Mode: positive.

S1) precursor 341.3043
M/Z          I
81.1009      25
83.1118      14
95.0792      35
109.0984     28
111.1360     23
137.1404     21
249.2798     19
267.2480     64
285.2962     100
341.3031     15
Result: The ion is C21H41O3+. A better scan would help confirm this. Some main peaks are unassigned, so the spectrum may be mixed. It comes off at 24.2 min.

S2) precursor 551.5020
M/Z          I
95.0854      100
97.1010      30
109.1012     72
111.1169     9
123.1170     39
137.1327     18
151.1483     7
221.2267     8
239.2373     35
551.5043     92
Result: The ion is C35H67O4+. Likely class: Glycerolipids. Confidence 1.00. It comes off at 23.3 min.
Peak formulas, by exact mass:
- 95.0854: C7H11+
- 97.1010: C7H13+
- 109.1012: C8H13+
- 111.1169: C8H15+
- 123.1170: C9H15+
- 137.1327: C10H17+
- 151.1483: C11H19+
- 221.2267: C16H29+
- 239.2373: C16H31O+
- 551.5043: precursor

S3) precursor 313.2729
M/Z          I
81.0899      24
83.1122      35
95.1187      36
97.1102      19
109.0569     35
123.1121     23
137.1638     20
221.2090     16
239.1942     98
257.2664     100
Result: Tentative composition C19H37O3+. A better scan would help confirm this. Some main peaks are unassigned, so the spectrum may be mixed. It comes off at 23.6 min.

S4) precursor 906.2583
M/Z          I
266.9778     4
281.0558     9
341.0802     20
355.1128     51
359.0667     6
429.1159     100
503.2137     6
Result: Likely siloxane background ion. A better scan would help confirm this. Confidence 0.93. It comes off at 24.3 min.

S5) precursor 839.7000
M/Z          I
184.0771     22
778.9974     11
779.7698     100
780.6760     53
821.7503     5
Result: Tentative composition C49H96N2O6P+. A better scan would help confirm this. Some main peaks are unassigned, so the spectrum may be mixed. It comes off at 23.7 min.

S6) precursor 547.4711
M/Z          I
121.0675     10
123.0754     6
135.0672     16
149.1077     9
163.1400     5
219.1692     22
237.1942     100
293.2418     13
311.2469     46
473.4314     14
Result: Tentative composition C35H63O4+. A better scan would help confirm this. Some main peaks are unassigned, so the spectrum may be mixed. It comes off at 24.1 min.

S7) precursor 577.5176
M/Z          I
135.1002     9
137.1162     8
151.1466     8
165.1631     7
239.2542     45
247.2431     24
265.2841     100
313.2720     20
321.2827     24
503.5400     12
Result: Tentative composition C37H69O4+. It comes off at 23.4 min.

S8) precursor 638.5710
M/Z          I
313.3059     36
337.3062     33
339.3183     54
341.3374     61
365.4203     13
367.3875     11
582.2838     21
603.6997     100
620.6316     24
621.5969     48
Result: Tentative composition C39H76NO5+. A better scan would help confirm this. Some main peaks are unassigned, so the spectrum may be mixed. It comes off at 23.8 min.

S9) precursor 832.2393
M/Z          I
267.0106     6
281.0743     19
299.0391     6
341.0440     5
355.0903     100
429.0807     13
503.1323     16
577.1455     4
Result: Likely siloxane background ion. A better scan would help confirm this. Confidence 0.93. It comes off at 23.7 min.

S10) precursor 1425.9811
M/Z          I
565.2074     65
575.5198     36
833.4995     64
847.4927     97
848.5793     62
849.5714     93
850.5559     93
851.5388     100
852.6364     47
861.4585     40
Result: Tentative composition C77H144NaO17P2+. A better scan would help confirm this. Some main peaks are unassigned, so the spectrum may be mixed. It comes off at 24.7 min.

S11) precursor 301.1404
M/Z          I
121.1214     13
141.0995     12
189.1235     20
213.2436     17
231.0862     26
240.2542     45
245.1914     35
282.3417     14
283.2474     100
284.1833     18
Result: The ion is C16H22NaO4+. Another ion of the same compound would help confirm this. Some main peaks are unassigned, so the spectrum may be mixed. It comes off at 24.2 min.

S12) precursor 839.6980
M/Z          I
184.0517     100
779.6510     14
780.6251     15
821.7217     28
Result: Ion C49H96N2O6P+, likely [M+H]+ of C49H95N2O6P; structure open. Likely class: Sphingolipids. A better scan would help confirm this. Confidence 0.84. It comes off at 23.6 min.
Peak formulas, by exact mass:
- 780.6251: C46H87NO6P+ (C3H9N lost)

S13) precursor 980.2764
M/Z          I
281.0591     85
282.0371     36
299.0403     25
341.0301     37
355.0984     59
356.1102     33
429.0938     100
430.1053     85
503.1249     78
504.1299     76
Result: Likely siloxane background ion. A better scan would help confirm this. Confidence 0.93. It comes off at 24.8 min.

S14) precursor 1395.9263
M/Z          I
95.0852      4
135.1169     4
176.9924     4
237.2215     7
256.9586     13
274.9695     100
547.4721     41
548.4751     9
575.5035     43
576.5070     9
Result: Ion C75H138NaO17P2+, likely [M+Na]+ of C75H138O17P2; structure open. Likely class: Glycerophospholipids. Confidence 0.82. It comes off at 24.5 min.
Peak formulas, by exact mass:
- 95.0852: C7H11+
- 135.1169: C10H15+
- 176.9924: C3H7NaO5P+
- 237.2215: C16H29O+
- 256.9586: C3H8NaO8P2+
- 274.9695: C3H10NaO9P2+

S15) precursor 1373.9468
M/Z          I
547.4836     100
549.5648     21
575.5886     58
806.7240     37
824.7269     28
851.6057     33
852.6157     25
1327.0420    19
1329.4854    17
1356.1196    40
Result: Tentative composition C75H139O17P2+. Another ion of the same compound would help confirm this. Some main peaks are unassigned, so the spectrum may be mixed. It comes off at 24.6 min.

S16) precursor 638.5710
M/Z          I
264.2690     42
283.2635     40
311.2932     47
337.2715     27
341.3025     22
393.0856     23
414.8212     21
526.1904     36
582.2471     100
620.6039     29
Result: Tentative composition C39H76NO5+. It comes off at 23.8 min.

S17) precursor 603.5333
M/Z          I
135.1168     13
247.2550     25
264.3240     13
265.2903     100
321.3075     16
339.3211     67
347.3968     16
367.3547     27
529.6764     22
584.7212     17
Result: Tentative composition C39H71O4+. It comes off at 23.6 min.

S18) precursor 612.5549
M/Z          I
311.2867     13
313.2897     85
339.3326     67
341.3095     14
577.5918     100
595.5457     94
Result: The ion is C37H74NO5+. A better scan would help confirm this. Some main peaks are unassigned, so the spectrum may be mixed. It comes off at 23.5 min.

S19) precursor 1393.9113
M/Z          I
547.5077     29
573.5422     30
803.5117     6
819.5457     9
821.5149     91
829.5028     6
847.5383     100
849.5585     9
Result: Tentative composition C75H136NaO17P2+. A better scan would help confirm this. Some main peaks are unassigned, so the spectrum may be mixed. It comes off at 24.2 min.

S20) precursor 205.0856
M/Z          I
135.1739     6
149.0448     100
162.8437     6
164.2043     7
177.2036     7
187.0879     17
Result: Tentative composition C12H13O3+. Some main peaks are unassigned, so the spectrum may be mixed. It comes off at 24.2 min.

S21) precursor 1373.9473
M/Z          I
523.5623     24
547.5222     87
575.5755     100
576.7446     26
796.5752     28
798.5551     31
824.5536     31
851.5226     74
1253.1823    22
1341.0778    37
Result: Tentative composition C75H139O17P2+. Another ion of the same compound would help confirm this. Some main peaks are unassigned, so the spectrum may be mixed. It comes off at 24.5 min.

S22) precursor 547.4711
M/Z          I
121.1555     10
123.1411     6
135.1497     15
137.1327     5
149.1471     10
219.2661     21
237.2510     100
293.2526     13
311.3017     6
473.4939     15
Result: The ion is C35H63O4+. A better scan would help confirm this. Some main peaks are unassigned, so the spectrum may be mixed. It comes off at 24.5 min.

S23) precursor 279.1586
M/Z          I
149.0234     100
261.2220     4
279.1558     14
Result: [M+H]+ of C16H22O4; a weak lead is Dibutyl phthalate, CCCCOC(=O)c1ccccc1C(=O)OCCCC or something close to it. Likely class: Benzene and substituted derivatives. Confidence 0.51. It comes off at 23.9 min.
Candidates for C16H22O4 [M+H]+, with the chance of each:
- Dibutyl phthalate, CCCCOC(=O)c1ccccc1C(=O)OCCCC (0.51)
- Diisobutyl phthalate, CC(C)COC(=O)c1ccccc1C(=O)OCC(C)C (0.07)
- MEHP, CCCCC(CC)COC(=O)c1ccccc1C(=O)O (0.05)
- none of these (0.37)
Peak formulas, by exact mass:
- 149.0234: C8H5O3+
- 279.1558: precursor

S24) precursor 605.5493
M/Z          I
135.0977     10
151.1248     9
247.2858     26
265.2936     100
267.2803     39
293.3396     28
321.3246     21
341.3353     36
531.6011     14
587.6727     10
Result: Tentative composition C39H73O4+. A better scan would help confirm this. It comes off at 24.4 min.

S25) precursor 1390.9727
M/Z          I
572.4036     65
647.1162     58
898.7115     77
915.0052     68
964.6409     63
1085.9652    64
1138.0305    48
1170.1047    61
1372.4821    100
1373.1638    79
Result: Tentative composition C75H142NO17P2+. Another ion of the same compound would help confirm this. It comes off at 24.5 min.

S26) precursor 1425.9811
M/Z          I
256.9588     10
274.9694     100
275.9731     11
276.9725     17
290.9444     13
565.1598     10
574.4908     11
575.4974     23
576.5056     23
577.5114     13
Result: Tentative composition C77H144NaO17P2+. A better scan would help confirm this. It comes off at 24.7 min.

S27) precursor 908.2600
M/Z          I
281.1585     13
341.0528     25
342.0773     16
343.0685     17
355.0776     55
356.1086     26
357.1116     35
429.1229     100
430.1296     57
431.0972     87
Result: Likely siloxane background ion. A better scan would help confirm this. Confidence 0.93. It comes off at 24.3 min.

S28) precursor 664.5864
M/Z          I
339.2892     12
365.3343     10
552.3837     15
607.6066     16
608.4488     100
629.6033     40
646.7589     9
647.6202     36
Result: Tentative composition C41H78NO5+. A better scan would help confirm this. Some main peaks are unassigned, so the spectrum may be mixed. It comes off at 23.8 min.

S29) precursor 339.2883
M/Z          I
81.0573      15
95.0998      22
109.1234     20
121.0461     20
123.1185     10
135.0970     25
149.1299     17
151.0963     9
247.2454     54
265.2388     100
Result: The ion is C21H39O3+. A better scan would help confirm this. Some main peaks are unassigned, so the spectrum may be mixed. It comes off at 23.6 min.

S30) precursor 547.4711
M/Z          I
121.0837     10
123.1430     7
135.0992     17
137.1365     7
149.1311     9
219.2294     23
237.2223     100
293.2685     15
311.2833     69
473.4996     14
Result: Tentative composition C35H63O4+. It comes off at 24.6 min.

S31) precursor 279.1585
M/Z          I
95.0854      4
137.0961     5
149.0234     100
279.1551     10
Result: [M+H]+ of C16H22O4; a weak lead is Dibutyl phthalate, CCCCOC(=O)c1ccccc1C(=O)OCCCC or something close to it. Likely class: Benzene and substituted derivatives. Confidence 0.51. It comes off at 23.3 min.
Candidates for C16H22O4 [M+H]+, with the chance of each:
- Dibutyl phthalate, CCCCOC(=O)c1ccccc1C(=O)OCCCC (0.51)
- Diisobutyl phthalate, CC(C)COC(=O)c1ccccc1C(=O)OCC(C)C (0.07)
- MEHP, CCCCC(CC)COC(=O)c1ccccc1C(=O)O (0.05)
- none of these (0.37)
Peak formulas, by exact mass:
- 95.0854: C7H11+
- 137.0961: C9H13O+
- 149.0234: C8H5O3+

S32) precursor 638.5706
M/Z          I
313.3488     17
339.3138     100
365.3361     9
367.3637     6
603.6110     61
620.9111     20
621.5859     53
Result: Tentative composition C39H76NO5+. Some main peaks are unassigned, so the spectrum may be mixed. It comes off at 23.6 min.

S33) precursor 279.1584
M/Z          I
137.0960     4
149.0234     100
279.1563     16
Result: Ion C16H23O4+, likely [M+H]+ of C16H22O4; structure open. Likely class: Benzene and substituted derivatives. Confidence 0.90. It comes off at 23.6 min.
Candidates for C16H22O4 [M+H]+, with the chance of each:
- Dibutyl phthalate, CCCCOC(=O)c1ccccc1C(=O)OCCCC (0.14)
- Diisobutyl phthalate, CC(C)COC(=O)c1ccccc1C(=O)OCC(C)C (0.06)
- Octyl hydrogen phthalate, CCCCCCCCOC(=O)c1ccccc1C(=O)O (0.06)
- none of these (0.74)
Peak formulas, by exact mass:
- 137.0960: C9H13O+
- 149.0234: C8H5O3+
- 279.1563: precursor

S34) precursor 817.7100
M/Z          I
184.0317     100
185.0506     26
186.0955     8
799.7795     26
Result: Tentative composition C47H98N2O6P+. A better scan would help confirm this. It comes off at 24.5 min.

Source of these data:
Species: Homo sapiens
MS platform: LTQ Orbitrap Velos
Time: 72 h
Material: hepatocarcinoma cell line cells
Treatment: mock infection (no virus)
Method: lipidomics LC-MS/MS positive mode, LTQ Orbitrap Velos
Extract: chloroform/methanol lipid phase (MPLEx)
Project: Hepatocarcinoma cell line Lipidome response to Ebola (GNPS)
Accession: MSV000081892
